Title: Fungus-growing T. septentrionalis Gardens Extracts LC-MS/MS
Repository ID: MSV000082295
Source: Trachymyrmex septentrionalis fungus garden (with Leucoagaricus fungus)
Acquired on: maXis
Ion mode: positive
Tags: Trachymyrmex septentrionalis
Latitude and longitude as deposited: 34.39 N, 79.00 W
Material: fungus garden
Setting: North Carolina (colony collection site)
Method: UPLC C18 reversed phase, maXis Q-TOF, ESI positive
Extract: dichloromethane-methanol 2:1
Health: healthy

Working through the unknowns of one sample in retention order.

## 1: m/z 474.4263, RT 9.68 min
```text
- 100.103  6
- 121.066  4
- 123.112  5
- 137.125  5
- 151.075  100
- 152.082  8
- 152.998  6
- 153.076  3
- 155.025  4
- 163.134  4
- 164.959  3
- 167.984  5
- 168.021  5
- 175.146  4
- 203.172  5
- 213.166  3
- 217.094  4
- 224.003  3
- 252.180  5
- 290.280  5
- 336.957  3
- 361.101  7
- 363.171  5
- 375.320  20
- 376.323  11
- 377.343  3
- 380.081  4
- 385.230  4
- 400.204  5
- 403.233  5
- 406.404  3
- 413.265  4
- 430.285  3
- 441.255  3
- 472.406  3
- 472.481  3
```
Tentative formulas, best first: C31H56NO2+ 0.12.

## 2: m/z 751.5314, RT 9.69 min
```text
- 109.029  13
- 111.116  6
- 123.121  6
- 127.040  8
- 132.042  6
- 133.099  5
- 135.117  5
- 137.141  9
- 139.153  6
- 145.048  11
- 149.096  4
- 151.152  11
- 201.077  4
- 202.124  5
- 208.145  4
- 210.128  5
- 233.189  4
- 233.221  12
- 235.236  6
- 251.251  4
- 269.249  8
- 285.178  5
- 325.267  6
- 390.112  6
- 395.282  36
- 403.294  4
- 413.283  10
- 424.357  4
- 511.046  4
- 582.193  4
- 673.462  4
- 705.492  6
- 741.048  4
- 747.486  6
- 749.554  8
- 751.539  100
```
Mass differences fit C2H6O to 705.492. Low-mass fragments fit 135.117 C10H15+, 111.116 C8H15+, 109.029 C6H5O2+.

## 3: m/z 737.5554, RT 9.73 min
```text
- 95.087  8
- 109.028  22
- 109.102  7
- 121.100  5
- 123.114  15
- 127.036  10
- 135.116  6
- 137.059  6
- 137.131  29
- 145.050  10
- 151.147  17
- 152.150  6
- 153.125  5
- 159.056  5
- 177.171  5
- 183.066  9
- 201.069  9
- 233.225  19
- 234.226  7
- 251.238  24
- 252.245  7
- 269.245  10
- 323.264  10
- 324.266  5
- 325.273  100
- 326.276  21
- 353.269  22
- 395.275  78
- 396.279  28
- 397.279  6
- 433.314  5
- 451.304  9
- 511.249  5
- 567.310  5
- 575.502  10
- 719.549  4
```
Mass differences fit C6H10O5 to 575.502. Low-mass fragments fit 109.102 C8H13+, 95.087 C7H11+.

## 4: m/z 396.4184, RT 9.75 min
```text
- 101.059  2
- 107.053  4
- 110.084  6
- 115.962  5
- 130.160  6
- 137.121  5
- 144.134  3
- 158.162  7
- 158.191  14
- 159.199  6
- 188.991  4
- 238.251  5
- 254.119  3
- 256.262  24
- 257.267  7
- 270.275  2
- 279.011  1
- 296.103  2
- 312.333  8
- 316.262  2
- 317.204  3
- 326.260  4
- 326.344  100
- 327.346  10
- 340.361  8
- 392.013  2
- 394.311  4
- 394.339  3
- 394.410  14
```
Tentative formulas, best first: C26H54NO+ 0.39. Low-mass fragments fit 158.191 C10H24N+, 130.160 C8H20N+.

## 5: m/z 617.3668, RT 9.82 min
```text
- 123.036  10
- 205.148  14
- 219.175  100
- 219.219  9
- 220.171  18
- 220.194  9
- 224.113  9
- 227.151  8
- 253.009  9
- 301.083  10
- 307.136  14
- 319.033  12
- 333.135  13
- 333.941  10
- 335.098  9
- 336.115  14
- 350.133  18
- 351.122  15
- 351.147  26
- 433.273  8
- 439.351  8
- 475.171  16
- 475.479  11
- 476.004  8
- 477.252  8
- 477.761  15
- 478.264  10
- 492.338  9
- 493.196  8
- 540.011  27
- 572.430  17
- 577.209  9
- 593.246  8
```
Best ion formula, uncertain: C35H53O9+.

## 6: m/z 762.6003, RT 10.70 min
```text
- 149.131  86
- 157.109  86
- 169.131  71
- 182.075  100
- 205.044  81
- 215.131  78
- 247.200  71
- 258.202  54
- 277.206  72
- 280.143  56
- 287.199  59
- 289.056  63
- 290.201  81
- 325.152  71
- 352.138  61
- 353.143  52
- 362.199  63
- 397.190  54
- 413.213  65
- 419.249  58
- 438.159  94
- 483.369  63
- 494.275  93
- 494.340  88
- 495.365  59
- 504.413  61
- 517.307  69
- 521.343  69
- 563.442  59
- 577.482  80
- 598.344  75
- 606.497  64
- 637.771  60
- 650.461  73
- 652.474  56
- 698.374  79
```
Best ion formula, uncertain: C42H85NO8P+.

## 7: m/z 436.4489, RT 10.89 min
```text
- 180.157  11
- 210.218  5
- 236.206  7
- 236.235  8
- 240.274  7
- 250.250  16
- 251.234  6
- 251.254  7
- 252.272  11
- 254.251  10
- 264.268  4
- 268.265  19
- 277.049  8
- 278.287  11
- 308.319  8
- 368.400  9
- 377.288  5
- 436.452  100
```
Best ion formula, uncertain: C29H58NO+. A better scan would help confirm this.

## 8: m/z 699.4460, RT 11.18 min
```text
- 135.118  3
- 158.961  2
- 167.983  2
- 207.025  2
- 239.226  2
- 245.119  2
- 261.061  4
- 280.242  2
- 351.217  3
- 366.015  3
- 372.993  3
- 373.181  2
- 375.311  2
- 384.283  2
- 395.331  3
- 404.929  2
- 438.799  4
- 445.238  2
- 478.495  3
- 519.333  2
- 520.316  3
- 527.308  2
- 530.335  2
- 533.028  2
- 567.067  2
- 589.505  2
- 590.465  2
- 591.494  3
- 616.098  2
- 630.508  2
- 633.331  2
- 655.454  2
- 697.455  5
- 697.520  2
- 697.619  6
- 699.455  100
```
Mass differences fit CO2 to 655.454. Low-mass fragments fit 135.118 C10H15+.

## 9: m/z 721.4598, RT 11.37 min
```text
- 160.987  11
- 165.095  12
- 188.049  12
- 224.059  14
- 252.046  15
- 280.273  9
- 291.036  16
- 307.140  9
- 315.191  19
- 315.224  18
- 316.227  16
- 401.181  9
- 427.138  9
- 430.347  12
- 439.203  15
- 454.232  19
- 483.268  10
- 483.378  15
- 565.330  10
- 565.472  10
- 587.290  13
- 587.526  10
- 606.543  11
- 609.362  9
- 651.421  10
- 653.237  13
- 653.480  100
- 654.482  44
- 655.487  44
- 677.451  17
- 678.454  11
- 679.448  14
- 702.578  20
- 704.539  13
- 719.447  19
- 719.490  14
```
Mass differences fit C2H2O to 679.448, HNCO to 678.454.

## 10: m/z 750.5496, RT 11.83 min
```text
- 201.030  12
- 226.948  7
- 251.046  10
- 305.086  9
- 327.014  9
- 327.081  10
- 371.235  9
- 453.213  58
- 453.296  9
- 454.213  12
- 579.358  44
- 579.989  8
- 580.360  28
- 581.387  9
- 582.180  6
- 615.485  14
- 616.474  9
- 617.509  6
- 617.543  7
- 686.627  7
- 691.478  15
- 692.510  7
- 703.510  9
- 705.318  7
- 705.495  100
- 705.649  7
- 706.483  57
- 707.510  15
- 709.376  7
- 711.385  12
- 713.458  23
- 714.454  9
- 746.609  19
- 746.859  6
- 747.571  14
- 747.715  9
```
Mass differences fit C2H7N to 705.495, C3H9N to 691.478.
